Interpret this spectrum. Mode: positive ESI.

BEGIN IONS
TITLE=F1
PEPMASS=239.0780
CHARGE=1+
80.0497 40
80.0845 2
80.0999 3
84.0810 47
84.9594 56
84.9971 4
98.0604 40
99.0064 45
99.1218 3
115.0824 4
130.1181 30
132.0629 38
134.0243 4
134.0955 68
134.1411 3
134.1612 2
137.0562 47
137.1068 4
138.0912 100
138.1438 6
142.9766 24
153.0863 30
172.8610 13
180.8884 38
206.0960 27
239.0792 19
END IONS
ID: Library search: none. No formula scored well. Elutes at 7.9 min.

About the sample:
Sample origin: Homo sapiens
Mass spectrometer: 6540 Q-TOF LC/MS
Study design: Human MAIT cells from healthy donors were stimulated for 16 h with cytokines (IL-12/IL-18), anti-CD3/CD28 antibodies or both, and compared with unstimulated cells. The study asks how TCR-dependent and TCR-independent stimulation change the intracellular metabolome.
Time: 16 h
Treatment: IL-12/IL-18 cytokines
Material: MAIT cells (CD161+ TCR Va7.2+), intracellular extract
Data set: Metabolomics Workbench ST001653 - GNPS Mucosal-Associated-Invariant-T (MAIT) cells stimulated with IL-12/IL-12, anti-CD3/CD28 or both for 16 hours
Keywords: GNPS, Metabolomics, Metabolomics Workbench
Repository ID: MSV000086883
